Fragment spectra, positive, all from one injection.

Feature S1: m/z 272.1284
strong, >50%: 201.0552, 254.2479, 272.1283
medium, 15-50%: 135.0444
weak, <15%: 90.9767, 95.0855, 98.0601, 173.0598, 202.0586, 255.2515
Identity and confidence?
The ion is C16H18NO3+. Class: Benzodioxoles. A better scan would help confirm this. Confidence 0.93. RT = 4.3 min

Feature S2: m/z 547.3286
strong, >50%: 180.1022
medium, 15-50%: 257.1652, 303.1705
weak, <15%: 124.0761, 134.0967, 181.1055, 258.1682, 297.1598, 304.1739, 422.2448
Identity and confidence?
Best ion formula, uncertain: C32H43N4O4+. Confidence 0.58. RT = 4.3 min

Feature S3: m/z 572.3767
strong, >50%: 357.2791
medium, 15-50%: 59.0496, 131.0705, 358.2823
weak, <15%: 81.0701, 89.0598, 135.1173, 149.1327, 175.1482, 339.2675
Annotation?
Fragments with one fitting formula: 149.1327 C11H17+, 135.1173 C10H15+, 131.0705 C6H11O3+, 89.0598 C4H9O2+, 81.0701 C6H9+, 59.0496 C3H7O+. RT = 4.3 min

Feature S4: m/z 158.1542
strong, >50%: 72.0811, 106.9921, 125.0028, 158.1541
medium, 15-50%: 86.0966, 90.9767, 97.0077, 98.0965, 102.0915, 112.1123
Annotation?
Losses from the precursor: C2H6O to 112.1123, C4H8 to 102.0915. Best ion formula, uncertain: C9H20NO+. RT = 4.3 min

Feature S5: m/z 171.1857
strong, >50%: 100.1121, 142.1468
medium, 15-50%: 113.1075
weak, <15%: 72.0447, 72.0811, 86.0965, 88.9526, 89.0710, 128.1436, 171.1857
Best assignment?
C10H23N2+; most likely C10H22N2 as [M+H]+. No structure assigned. Confidence 0.89. RT = 4.3 min.
Chance of each structure for C10H22N2 [M+H]+: 17% N,N,N',N'-tetraethylethene-1,2-diamine, CCN(C=CN(CC)CC)CC | 83% not listed

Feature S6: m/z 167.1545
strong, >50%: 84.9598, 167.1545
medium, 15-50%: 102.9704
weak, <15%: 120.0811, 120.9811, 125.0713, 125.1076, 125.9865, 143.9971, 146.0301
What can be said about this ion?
Best ion formula, uncertain: C10H19N2+. This spectrum alone may not be enough to confirm it. Much of the strong signal is not assigned to this ion. RT = 4.3 min

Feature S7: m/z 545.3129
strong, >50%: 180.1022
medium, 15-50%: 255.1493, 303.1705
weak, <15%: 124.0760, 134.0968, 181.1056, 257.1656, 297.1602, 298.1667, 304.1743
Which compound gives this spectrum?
C32H41N4O4+; most likely C32H40N4O4 as [M+H]+. No structure assigned. Confidence 0.72. RT = 4.3 min

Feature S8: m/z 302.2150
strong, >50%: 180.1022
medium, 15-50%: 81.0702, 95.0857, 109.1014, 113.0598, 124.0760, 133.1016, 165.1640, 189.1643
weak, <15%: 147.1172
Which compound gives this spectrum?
Best ion formula, uncertain: C16H32NO2S+. A better scan would help confirm this. Confidence 0.79. RT = 4.3 min

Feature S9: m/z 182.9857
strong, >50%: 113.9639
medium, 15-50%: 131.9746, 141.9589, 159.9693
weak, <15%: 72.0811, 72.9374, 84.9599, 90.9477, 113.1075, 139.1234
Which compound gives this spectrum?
Likely inorganic or metal-containing ion. Confidence 0.80. RT = 4.3 min

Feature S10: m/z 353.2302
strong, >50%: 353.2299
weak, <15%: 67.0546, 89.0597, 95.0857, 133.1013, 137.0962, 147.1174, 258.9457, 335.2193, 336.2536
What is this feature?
Losses from the precursor: H2O to 335.2193. Best ion formula, uncertain: C18H34NaO5+. A better scan would help confirm this. Confidence 0.74. RT = 4.4 min

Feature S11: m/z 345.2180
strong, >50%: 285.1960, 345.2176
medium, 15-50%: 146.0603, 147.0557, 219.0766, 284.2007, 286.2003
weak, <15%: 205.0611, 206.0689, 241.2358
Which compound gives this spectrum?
Losses from the precursor: C2H4O2 to 285.1960. C20H29N2O3+; most likely C20H28N2O3 as [M+H]+. No structure assigned. Confidence 0.82. RT = 4.4 min

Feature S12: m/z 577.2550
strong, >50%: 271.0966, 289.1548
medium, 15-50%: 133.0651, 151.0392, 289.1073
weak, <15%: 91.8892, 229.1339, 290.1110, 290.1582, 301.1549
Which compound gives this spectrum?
Candidate ion formulas, none certain: C32H37N2O8+ (77% of fragment height). RT = 4.4 min

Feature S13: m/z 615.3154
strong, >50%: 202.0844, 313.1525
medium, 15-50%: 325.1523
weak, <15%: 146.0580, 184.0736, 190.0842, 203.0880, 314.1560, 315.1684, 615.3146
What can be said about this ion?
Likely Urobilinogen, CCC1=C(C)C(Cc2[nH]c(Cc3[nH]c(CC4NC(=O)C(C)=C4CC)c(C)c3CCC(=O)O)c(CCC(=O)O)c2C)NC1=O (C33H44N4O6, [M+Na]+). Class: Tetrapyrroles and derivatives. Confidence 0.72. RT = 4.4 min.
Chance of each structure for C33H44N4O6 [M+Na]+: 72% Urobilinogen, CCC1=C(C)C(Cc2[nH]c(Cc3[nH]c(CC4NC(=O)C(C)=C4CC)c(C)c3CCC(=O)O)c(CCC(=O)O)c2C)NC1=O | 8% CCC1=C(C)C(Cc2[nH]c(Cc3[nH]c(CC4NC(=O)C(CC)=C4C)c(C)c3CCC(=O)O)c(CCC(=O)O)c2C)NC1=O | 20% not listed

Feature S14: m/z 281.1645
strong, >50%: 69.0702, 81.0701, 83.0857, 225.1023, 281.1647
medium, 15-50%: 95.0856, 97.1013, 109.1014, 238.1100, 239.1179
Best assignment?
Losses from the precursor: C3H6 to 239.1179, C4H8 to 225.1023. Best ion formula, uncertain: C18H21N2O+. A better scan would help confirm this. Confidence 0.83. RT = 4.4 min

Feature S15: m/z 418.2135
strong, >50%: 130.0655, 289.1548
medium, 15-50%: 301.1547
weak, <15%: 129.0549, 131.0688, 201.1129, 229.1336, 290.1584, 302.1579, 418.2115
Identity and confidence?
C25H28N3O3+; most likely C25H27N3O3 as [M+H]+. No structure assigned. Confidence 0.87. RT = 4.4 min

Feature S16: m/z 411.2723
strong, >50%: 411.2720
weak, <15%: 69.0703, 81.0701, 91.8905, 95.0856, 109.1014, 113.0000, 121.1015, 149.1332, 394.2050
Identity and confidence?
Fragments with one fitting formula: 149.1332 C11H17+, 121.1015 C9H13+, 109.1014 C8H13+, 95.0856 C7H11+, 81.0701 C6H9+, 69.0703 C5H9+. RT = 4.5 min

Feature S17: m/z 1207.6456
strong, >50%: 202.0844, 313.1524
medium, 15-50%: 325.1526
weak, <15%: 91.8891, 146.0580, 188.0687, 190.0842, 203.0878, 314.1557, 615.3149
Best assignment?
Best ion formula, uncertain: C66H88N8NaO12+. Confidence 0.58. RT = 4.5 min.
Chance of each structure for C33H44N4O6 [2M+Na]+: 30% Urobilinogen, CCC1=C(C)C(Cc2[nH]c(Cc3[nH]c(CC4NC(=O)C(C)=C4CC)c(C)c3CCC(=O)O)c(CCC(=O)O)c2C)NC1=O | 70% not listed

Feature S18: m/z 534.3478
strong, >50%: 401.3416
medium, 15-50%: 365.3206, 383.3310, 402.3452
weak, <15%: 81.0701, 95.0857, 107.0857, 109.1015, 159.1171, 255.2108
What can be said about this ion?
C27H52NO7S+; most likely C27H48O7S as [M+NH4]+. No structure assigned. RT = 4.5 min

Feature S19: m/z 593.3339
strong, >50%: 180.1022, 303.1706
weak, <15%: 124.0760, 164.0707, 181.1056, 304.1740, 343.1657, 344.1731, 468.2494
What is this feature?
Tentatively Urobilinogen, CCC1=C(C)C(Cc2[nH]c(Cc3[nH]c(CC4NC(=O)C(C)=C4CC)c(C)c3CCC(=O)O)c(CCC(=O)O)c2C)NC1=O (C33H44N4O6, [M+H]+). Class: Tetrapyrroles and derivatives. Confidence 0.65. RT = 4.5 min.
Chance of each structure for C33H44N4O6 [M+H]+: 65% Urobilinogen, CCC1=C(C)C(Cc2[nH]c(Cc3[nH]c(CC4NC(=O)C(C)=C4CC)c(C)c3CCC(=O)O)c(CCC(=O)O)c2C)NC1=O | 6% CCC1=C(C)C(Cc2[nH]c(Cc3[nH]c(CC4NC(=O)C(CC)=C4C)c(C)c3CCC(=O)O)c(CCC(=O)O)c2C)NC1=O | 29% not listed

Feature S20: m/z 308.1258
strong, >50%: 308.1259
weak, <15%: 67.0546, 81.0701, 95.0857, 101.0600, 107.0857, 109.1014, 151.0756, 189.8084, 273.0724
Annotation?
Likely Piperine, O=C(C=CC=Cc1ccc2c(c1)OCO2)N1CCCCC1 (C17H19NO3, [M+Na]+). Class: Benzodioxoles. Another ion of the same compound would help confirm this. Confidence 0.86. RT = 4.6 min

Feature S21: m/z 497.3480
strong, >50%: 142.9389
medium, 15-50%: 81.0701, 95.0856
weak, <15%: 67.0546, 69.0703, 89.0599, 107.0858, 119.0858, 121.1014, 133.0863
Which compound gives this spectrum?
Fragments with one fitting formula: 133.0863 C6H13O3+, 121.1014 C9H13+, 119.0858 C9H11+, 95.0856 C7H11+, 89.0599 C4H9O2+, 81.0701 C6H9+, 69.0703 C5H9+, 67.0546 C5H7+. RT = 4.6 min

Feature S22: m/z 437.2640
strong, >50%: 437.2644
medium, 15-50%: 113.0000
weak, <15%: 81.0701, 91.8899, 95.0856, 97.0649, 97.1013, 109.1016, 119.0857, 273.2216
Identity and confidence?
Fragments with one fitting formula: 119.0857 C9H11+, 109.1016 C8H13+, 97.1013 C7H13+, 97.0649 C6H9O+, 95.0856 C7H11+, 81.0701 C6H9+. RT = 4.6 min

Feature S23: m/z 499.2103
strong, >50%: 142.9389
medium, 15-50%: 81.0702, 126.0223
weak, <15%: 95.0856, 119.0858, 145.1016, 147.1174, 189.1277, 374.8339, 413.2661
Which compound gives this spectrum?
Fragments with one fitting formula: 147.1174 C11H15+, 145.1016 C11H13+, 119.0858 C9H11+, 95.0856 C7H11+, 81.0702 C6H9+. RT = 4.6 min

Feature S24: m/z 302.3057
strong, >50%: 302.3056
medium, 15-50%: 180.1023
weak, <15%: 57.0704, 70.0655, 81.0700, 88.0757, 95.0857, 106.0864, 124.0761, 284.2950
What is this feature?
Losses from the precursor: H2O to 284.2950. The ion is C18H40NO2+. Class: Fatty Acyls. Confidence 1.00. RT = 4.6 min

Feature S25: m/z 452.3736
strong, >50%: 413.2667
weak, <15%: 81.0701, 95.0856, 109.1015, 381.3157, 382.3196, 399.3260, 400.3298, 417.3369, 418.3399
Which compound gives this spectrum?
Best ion formula, uncertain: C27H50NO4+. Much of the strong signal is not assigned to this ion. RT = 4.6 min

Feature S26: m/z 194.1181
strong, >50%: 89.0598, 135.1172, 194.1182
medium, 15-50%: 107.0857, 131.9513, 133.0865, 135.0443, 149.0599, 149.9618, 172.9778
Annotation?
Losses from the precursor: C2H7N to 149.0599, C3H9N to 135.0443. Best ion formula, uncertain: C11H16NO2+. A better scan would help confirm this. Confidence 0.78. RT = 4.7 min.
Chance of each structure: 24% (3-carboxyphenyl)methyl-trimethylazanium, C[N+](C)(C)Cc1cccc(C(=O)O)c1 as [M]+ | 13% (4-carboxyphenyl)methyl-trimethylazanium, C[N+](C)(C)Cc1ccc(C(=O)O)cc1 as [M]+ | 5% 1,3-Benzodioxolylbutanamine, CCC(N)Cc1ccc2c(c1)OCO2 as [M+H]+ | 58% not listed

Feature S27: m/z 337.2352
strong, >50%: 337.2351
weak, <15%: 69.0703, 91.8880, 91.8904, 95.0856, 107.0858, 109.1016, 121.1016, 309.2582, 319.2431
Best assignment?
C18H34NaO4+; most likely C18H34O4 as [M+Na]+. No structure assigned. Another ion of the same compound would help confirm this. Confidence 0.76. RT = 4.7 min

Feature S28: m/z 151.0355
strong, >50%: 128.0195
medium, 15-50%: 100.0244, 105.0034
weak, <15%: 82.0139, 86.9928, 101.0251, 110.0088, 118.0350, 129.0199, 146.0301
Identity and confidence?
Reads as magnesium adduct ion (MgC5H7N2O2+). Confidence 0.79. RT = 4.7 min

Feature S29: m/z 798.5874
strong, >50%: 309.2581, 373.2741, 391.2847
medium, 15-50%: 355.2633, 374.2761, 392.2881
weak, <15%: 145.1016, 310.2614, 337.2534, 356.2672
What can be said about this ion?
Best ion formula, uncertain: C48H80NO8+. Another ion of the same compound would help confirm this. Confidence 0.85. RT = 4.7 min

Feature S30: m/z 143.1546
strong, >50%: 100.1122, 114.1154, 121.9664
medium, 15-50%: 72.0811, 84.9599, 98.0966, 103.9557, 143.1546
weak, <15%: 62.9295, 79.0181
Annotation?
Losses from the precursor: C2H7N to 98.0966. C8H19N2+; most likely C8H18N2 as [M+H]+. No structure assigned. Confidence 0.80. RT = 4.7 min

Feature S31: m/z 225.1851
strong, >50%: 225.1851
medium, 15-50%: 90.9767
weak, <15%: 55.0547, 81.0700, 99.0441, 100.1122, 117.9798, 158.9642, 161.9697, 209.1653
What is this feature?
Best ion formula, uncertain: C14H25O2+. This spectrum alone may not be enough to confirm it. RT = 4.7 min

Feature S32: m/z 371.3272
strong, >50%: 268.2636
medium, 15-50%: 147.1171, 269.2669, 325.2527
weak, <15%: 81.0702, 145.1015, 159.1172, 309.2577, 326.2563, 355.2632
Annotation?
Best ion formula, uncertain: C21H43N2O3+. Confidence 0.89. RT = 4.7 min

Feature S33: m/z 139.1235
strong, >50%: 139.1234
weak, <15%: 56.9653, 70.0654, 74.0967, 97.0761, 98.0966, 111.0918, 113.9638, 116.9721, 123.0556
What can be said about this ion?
Losses from the precursor: C2H4 to 111.0918, C3H6 to 97.0761. Best ion formula, uncertain: C8H15N2+. A better scan would help confirm this. RT = 4.7 min

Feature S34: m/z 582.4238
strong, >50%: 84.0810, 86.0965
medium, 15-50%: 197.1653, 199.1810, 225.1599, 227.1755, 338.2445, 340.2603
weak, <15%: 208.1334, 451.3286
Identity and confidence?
Best ion formula, uncertain: C30H56N5O6+. Class: Carboxylic acids and derivatives. Confidence 0.88. RT = 4.7 min

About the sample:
Species: Homo sapiens
Mass spectrometer: Q Exactive
Preparation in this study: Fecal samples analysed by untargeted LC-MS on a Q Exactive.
Clinical group: inflammatory bowel disease
Material: feces
Dataset: IBD Stool Samples Metabolomics
